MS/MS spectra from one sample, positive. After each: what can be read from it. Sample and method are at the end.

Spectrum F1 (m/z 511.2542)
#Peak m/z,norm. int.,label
85.0290,56,C4H5O2+
233.1171,52,C14H17O3+
267.1740,63,C19H23O+
285.1849,263,C19H25O2+
295.2464,116,
303.1956,49,C19H27O3+
313.1796,52,C20H25O3+
313.2566,121,
330.2639,93,
331.1902,169,C20H27O4+
331.2672,261,
349.2008,999,C20H29O5+
493.3201,158,
511.2515,112,C26H39O10+ (precursor)
Which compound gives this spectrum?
Ion C26H39O10+, likely [M+H]+ of C26H38O10; structure open. Retention 286 s.

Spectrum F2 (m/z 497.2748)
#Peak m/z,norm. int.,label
85.0289,109,C4H5O2+
243.1380,255,C16H19O2+
253.1950,451,C19H25+
255.2107,153,C19H27+
259.1695,78,C17H23O2+
271.2055,599,C19H27O+
289.2158,79,C19H29O2+
299.2006,999,C20H27O2+
301.2161,187,C20H29O2+
317.2112,309,C20H29O3+
397.2378,70,C25H33O4+
415.2468,68,C25H35O5+
443.2424,116,C26H35O6+
461.2517,70,C26H37O7+
What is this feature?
Ion C26H41O9+, likely [M+H]+ of C26H40O9; structure open. Retention 288 s.

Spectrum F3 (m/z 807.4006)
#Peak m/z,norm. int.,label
85.0290,191,C4H5O2+
111.0445,76,C6H7O2+
129.0548,185,C6H9O3+
147.0653,125,C6H11O4+
243.1380,88,C16H19O2+
253.1950,169,C19H25+
261.1855,96,C17H25O2+
271.2057,500,C19H27O+
289.2162,90,C19H29O2+
299.2007,944,C20H27O2+
317.2112,999,C20H29O3+
335.2220,282,C20H31O4+
445.2585,128,C26H37O6+
463.2678,95,C26H39O7+
Which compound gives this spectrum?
Ion C38H63O18+, likely [M+H]+ of C38H62O18; structure open. Retention 291 s.

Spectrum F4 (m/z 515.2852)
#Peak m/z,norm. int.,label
81.0706,37,
85.0290,115,C4H5O2+
127.0392,36,
215.1793,88,C16H23+
243.1380,184,C16H19O2+
243.2104,46,C18H27+
253.1950,369,C19H25+
259.1695,123,C17H23O2+
261.1850,150,C17H25O2+
271.2055,943,C19H27O+
289.2160,178,C19H29O2+
299.2006,999,
317.2111,737,C20H29O3+
335.2215,91,C20H31O4+
Best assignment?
Ion C26H43O10+, likely [M+H]+ of C26H42O10; structure open. Retention 291 s.

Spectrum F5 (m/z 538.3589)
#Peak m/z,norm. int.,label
60.0452,92,C2H6NO+
85.0290,66,C4H5O2+
86.0607,37,
88.0763,174,C4H10NO+
296.2589,44,C18H34NO2+
314.2692,78,C18H36NO3+
322.2742,32,
332.2794,114,C18H38NO4+
340.2849,70,C20H38NO3+
358.2953,220,C20H40NO4+
376.3058,999,C20H42NO5+
520.3478,44,C26H50NO9+
538.3597,387,C26H52NO10+ (precursor)
Which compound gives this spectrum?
Ion C26H52NO10+, likely [M+H]+ of C26H51NO10; structure open. Likely class: Fatty Acyls. Retention 295 s.

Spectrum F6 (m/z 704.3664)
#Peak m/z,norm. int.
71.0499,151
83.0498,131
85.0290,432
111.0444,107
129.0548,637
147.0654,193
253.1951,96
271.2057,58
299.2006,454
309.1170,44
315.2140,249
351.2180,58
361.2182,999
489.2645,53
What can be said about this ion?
By mass alone: 129.0548 C6H9O3+, 111.0444 C6H7O2+, 85.0290 C4H5O2+, 83.0498 C5H7O+, 71.0499 C4H7O+. Retention 302 s.

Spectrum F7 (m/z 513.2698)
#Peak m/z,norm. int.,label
85.0290,63,C4H5O2+
145.0496,44,C6H9O4+
251.1793,65,C19H23+
269.1900,297,C19H25O+
275.1639,42,C17H23O3+
287.2005,605,C19H27O2+
297.1849,202,
315.1955,856,C20H27O3+
333.2059,999,C20H29O4+
351.2166,463,C20H31O5+
Annotation?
Ion C26H41O10+, likely [M+H]+ of C26H40O10; structure open. Retention 302 s.

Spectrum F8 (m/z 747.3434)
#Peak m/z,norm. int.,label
85.0290,161,C4H5O2+
105.0186,75,C3H5O4+
109.0286,72,C6H5O2+
127.0392,150,C6H7O3+
129.0547,71,C6H9O3+
243.1385,80,C16H19O2+
253.1952,174,C19H25+
271.2056,492,C19H27O+
289.2162,85,C19H29O2+
299.2006,999,C20H27O2+
301.2160,78,C20H29O2+
317.2111,755,C20H29O3+
335.2222,138,C20H31O4+
445.2582,102,C26H37O6+
Best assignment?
Ion formula probably C35H55O17+. Retention 303 s.

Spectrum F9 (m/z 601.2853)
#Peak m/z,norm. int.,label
85.0289,107,C4H5O2+
105.0187,140,C3H5O4+
109.0289,99,C6H5O2+
127.0392,188,C6H7O3+
145.0497,85,C6H9O4+
231.0498,91,C9H11O7+
243.1379,104,C16H19O2+
253.1950,296,C19H25+
261.1847,118,C17H25O2+
271.2057,784,C19H27O+
289.2163,152,C19H29O2+
299.2006,999,C20H27O2+
317.2112,845,C20H29O3+
335.2208,129,C20H31O4+
What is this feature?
Ion C29H45O13+, likely [M+H]+ of C29H44O13; structure open. Retention 304 s.

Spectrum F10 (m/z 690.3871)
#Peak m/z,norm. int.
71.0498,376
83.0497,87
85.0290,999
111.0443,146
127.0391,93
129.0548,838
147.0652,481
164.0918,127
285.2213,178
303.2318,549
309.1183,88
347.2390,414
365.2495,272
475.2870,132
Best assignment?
By mass alone: 129.0548 C6H9O3+, 127.0391 C6H7O3+, 111.0443 C6H7O2+, 85.0290 C4H5O2+, 83.0497 C5H7O+, 71.0498 C4H7O+. Retention 305 s.

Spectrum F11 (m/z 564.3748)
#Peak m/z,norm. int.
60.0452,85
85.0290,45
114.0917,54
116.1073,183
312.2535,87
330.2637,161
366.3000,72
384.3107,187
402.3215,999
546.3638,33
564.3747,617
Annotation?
Losses from the precursor: C6H10O5 to 402.3215, C6H12O6 to 384.3107. Formula candidates: C28H54NO10+ 0.80. Top candidate: [M+H]+ of C28H53NO10. Under C28H54NO10+: assigned ions: 402.3215 C22H44NO5+, 384.3107 C22H42NO4+, 366.3000 C22H40NO3+, 330.2637 C18H36NO4+, 312.2535 C18H34NO3+, 116.1073 C6H14NO+, 114.0917 C6H12NO+, 85.0290 C4H5O2+, 60.0452 C2H6NO+. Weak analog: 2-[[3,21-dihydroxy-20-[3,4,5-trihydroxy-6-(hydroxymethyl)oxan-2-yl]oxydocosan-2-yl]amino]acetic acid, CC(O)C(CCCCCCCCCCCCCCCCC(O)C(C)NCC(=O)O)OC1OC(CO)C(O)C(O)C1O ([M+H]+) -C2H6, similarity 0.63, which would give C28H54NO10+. Retention 306 s.

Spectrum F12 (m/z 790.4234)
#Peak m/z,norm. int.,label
71.0499,156,C4H7O+
81.0705,119,C6H9+
83.0498,116,C5H7O+
85.0290,427,C4H5O2+
111.0444,135,C6H7O2+
129.0548,583,C6H9O3+
147.0653,197,C6H11O4+
221.1535,99,C14H21O2+
239.0912,115,C12H15O5+
255.2106,272,C19H27+
275.1122,83,C12H19O7+
293.1231,159,C12H21O8+
301.2162,999,C20H29O2+
302.2196,103,
Identity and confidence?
Ion formula probably C38H64NO16+. Retention 309 s.

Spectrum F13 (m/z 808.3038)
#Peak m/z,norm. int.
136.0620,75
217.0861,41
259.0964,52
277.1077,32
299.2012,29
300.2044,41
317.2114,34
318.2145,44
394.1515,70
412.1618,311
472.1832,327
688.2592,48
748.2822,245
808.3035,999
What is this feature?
Losses from the precursor: C2H4O2 to 748.2822. Retention 310 s.

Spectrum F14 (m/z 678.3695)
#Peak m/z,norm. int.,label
85.0290,105,C4H5O2+
109.1016,51,C8H13+
145.0497,110,C6H9O4+
163.0600,53,C6H11O5+
173.1326,49,C13H17+
199.1481,46,C15H19+
227.1797,84,C17H23+
255.2106,636,C19H27+
273.2213,999,C19H29O+
283.2057,98,C20H27O+
299.2013,59,C20H27O2+
301.2162,870,C20H29O2+
317.2109,91,C20H29O3+
445.2587,67,
What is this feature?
Ion C32H56NO14+, likely [M+NH4]+ of C32H52O14; structure open. Likely class: Prenol lipids. Retention 312 s.

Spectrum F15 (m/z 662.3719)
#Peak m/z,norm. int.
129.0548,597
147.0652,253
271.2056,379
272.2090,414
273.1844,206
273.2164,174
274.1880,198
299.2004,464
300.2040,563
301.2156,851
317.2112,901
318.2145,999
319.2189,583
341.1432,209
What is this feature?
By mass alone: 129.0548 C6H9O3+. Retention 312 s.

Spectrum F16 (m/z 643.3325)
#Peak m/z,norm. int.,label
71.0498,63,C4H7O+
85.0290,228,C4H5O2+
129.0548,165,C6H9O3+
147.0652,72,C6H11O4+
189.1274,33,
253.1951,185,C19H25+
271.2056,385,C19H27O+
273.1848,212,C18H25O2+
299.2007,474,C20H27O2+
301.2158,44,C20H29O2+
317.2112,999,C20H29O3+
479.2637,53,C26H39O8+
Which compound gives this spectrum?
Ion C32H51O13+, likely [M+H]+ of C32H50O13; structure open. Likely class: Prenol lipids. Retention 314 s.

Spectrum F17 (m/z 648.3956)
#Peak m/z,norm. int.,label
71.0499,144,C4H7O+
83.0498,140,C5H7O+
85.0290,414,C4H5O2+
111.0444,232,C6H7O2+
127.0392,51,C6H7O3+
129.0548,449,C6H9O3+
147.0653,215,C6H11O4+
177.1274,167,C12H17O+
255.0867,62,C12H15O6+
273.0969,55,C12H17O7+
287.2369,119,C20H31O+
305.2475,999,C20H33O2+
397.2732,59,
415.2856,43,
Which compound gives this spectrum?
[M+NH4]+ of C32H54O12; a weak lead is CC1OC(OC2C(OCC3(C)CCCC4(C)C3CCC35CC(CCC34)C(O)(CO)C5)OC(CO)C(O)C2O)C(O)C(O)C1O or something close to it. Likely class: Prenol lipids. Retention 315 s.
Structure candidates for C32H54O12 [M+NH4]+, most likely first: 22% CC1OC(OC2C(OCC3(C)CCCC4(C)C3CCC35CC(CCC34)C(O)(CO)C5)OC(CO)C(O)C2O)C(O)C(O)C1O; 78% other

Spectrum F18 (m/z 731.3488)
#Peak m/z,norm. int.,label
85.0290,654,C4H5O2+
97.0289,186,C5H5O2+
105.0186,469,C3H5O4+
109.0287,280,C6H5O2+
111.0444,207,C6H7O2+
127.0392,725,C6H7O3+
129.0547,209,C6H9O3+
145.0497,243,C6H9O4+
231.0498,224,C9H11O7+
237.0758,241,C12H13O5+
255.2108,344,C19H27+
273.2216,407,C19H29O+
301.2165,999,C20H29O2+
319.2266,281,C20H31O3+
Best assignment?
Ion formula probably C35H55O16+. Retention 317 s.

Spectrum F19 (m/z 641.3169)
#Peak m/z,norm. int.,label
71.0499,33,
85.0290,71,C4H5O2+
111.0444,48,C6H7O2+
121.1014,39,
129.0547,56,C6H9O3+
251.1795,88,C19H23+
269.1900,239,C19H25O+
275.1639,97,C17H23O3+
287.2005,300,C19H27O2+
289.1798,64,C18H25O3+
297.1848,239,C20H25O2+
315.1955,973,C20H27O3+
333.2059,999,C20H29O4+
399.2169,124,C24H31O5+
Identity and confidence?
Ion C32H49O13+, likely [M+H]+ of C32H48O13; structure open. Likely class: Prenol lipids. Retention 318 s.

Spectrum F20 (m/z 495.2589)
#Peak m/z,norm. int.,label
85.0290,32,
229.1587,44,C16H21O+
251.1794,54,C19H23+
269.1899,151,C19H25O+
275.1642,162,C17H23O3+
287.2004,169,C19H27O2+
297.1848,117,C20H25O2+
315.1954,415,C20H27O3+
333.2059,999,C20H29O4+
What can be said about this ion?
Ion C26H39O9+, likely [M+H]+ of C26H38O9; structure open. Retention 318 s.
Structure candidates for C26H38O9 [M+H]+, most likely first: 10% C=C1C(=O)C23CCC4C(C)(C(=O)OC5OC(CO)C(O)C(O)C5O)CCCC4(C)C2(O)CCC1C3; 90% other

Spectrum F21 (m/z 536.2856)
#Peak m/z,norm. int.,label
85.0290,22,C4H5O2+
251.1793,44,C19H23+
269.1899,132,C19H25O+
287.2000,25,C19H27O2+
297.1848,128,C20H25O2+
310.2168,31,C21H28NO+
315.1955,418,C20H27O3+
328.2272,39,C21H30NO2+
332.2218,27,C20H30NO3+
333.2051,49,C20H29O4+
356.2223,36,C22H30NO3+
374.2325,509,C22H32NO4+
477.2472,19,
536.2854,999,C28H42NO9+ (precursor)
Identity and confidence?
Ion formula probably C28H42NO9+. Retention 318 s.

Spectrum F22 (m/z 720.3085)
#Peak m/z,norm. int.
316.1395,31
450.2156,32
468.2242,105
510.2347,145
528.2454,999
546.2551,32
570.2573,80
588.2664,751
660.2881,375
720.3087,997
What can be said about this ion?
Losses from the precursor: C2H4O2 to 660.2881, C5H8O4 to 588.2664. Retention 322 s.

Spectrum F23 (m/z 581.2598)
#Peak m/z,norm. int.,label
85.0290,36,
127.0392,53,C6H7O3+
269.1900,76,C19H25O+
275.1640,92,C17H23O3+
287.2005,137,C19H27O2+
297.1848,61,C20H25O2+
315.1955,243,C20H27O3+
333.2059,999,C20H29O4+
Identity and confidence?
Ion C29H41O12+, likely [M+H]+ of C29H40O12; structure open. Retention 328 s.

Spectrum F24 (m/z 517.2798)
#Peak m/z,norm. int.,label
81.0341,62,C5H5O+
97.0289,76,C5H5O2+
109.0288,141,C6H5O2+
111.1172,120,C8H15+
127.0392,467,C6H7O3+
133.1013,64,C10H13+
159.1169,72,C12H15+
177.1275,999,C12H17O+
191.1432,62,C13H19O+
213.0395,150,C9H9O6+
269.2265,51,C20H29+
287.2370,177,C20H31O+
305.2476,47,C20H33O2+
517.2806,51,C29H41O8+ (precursor)
Identity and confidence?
Ion formula probably C29H41O8+. Retention 330 s.

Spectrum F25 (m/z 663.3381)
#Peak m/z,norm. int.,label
83.0498,417,C5H7O+
97.0288,39,
111.0444,999,C6H7O2+
127.0391,95,C6H7O3+
129.0549,104,C6H9O3+
177.1274,195,C12H17O+
231.0498,113,C9H11O7+
237.0753,73,C12H13O5+
287.2372,57,C20H31O+
301.2144,32,
302.2201,59,
341.0864,46,C15H17O9+
355.1887,52,
What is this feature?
Ion formula probably C35H51O12+. This ion alone may not settle the call. Retention 332 s.

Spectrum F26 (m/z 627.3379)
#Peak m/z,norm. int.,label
71.0498,354,C4H7O+
83.0497,204,C5H7O+
85.0289,999,C4H5O2+
95.0858,114,C7H11+
109.1018,110,C8H13+
129.0546,765,C6H9O3+
147.0654,160,C6H11O4+
149.1323,117,C11H17+
179.1067,136,C11H15O2+
255.2105,464,C19H27+
273.2213,630,C19H29O+
301.2162,880,C20H29O2+
319.2273,193,C20H31O3+
465.0756,227,
Annotation?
Ion C32H51O12+, likely [M+H]+ of C32H50O12; structure open. Likely class: Prenol lipids. Retention 333 s.

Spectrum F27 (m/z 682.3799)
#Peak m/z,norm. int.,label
213.0910,17,
217.0859,14,
231.1008,14,
259.0965,31,C15H15O4+
277.1074,17,C15H17O5+
328.2481,16,
344.2434,36,C18H34NO5+
346.2588,117,C18H36NO5+
358.2579,23,C19H36NO5+
604.3491,31,C33H50NO9+
622.3582,426,C33H52NO10+
664.3685,59,C35H54NO11+
682.3793,999,C35H56NO12+ (precursor)
Best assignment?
Ion formula probably C35H56NO12+. Retention 334 s.

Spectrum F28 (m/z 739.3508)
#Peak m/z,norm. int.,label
82.9087,76,
85.0291,65,C4H5O2+
90.0735,59,
273.2580,96,C20H33+
300.2039,70,
417.1002,159,C15H22NaO12+
549.3016,518,C28H46NaO9+
575.2863,83,
593.2937,980,C29H46NaO11+
670.1285,120,
695.3596,280,C34H56NaO13+
739.3505,999,C35H56NaO15+ (precursor)
Annotation?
Ion C35H56NaO15+, likely [M+Na]+ of C35H56O15; structure open. Likely class: Prenol lipids. Retention 335 s.
Structure candidates for C35H56O15 [M+Na]+, most likely first: 10% CC1OC(OC2C(OCC3(C)CCCC4(C)C3CCC35CC(CCC34)C(O)(CO)C5)OC(COC(=O)CC(=O)O)C(O)C2O)C(O)C(O)C1O (in silico); 90% other

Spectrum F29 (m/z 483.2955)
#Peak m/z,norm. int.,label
71.0498,330,C4H7O+
75.0447,66,C3H7O2+
85.0289,795,C4H5O2+
109.1016,65,C8H13+
129.0547,373,C6H9O3+
147.0652,116,C6H11O4+
193.1224,164,C12H17O2+
255.2106,339,C19H27+
273.2211,816,C19H29O+
283.2056,131,
291.2318,668,C19H31O2+
301.2161,999,C20H29O2+
319.2267,656,C20H31O3+
337.2372,345,C20H33O4+
What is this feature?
Ion C26H43O8+, likely [M+H]+ of C26H42O8; structure open. Retention 336 s.

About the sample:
Organism: Stokesia
Mass spectrometer: Orbitrap Fusion
Setting: botanical garden, adult live plants
Material: leaf
Dataset: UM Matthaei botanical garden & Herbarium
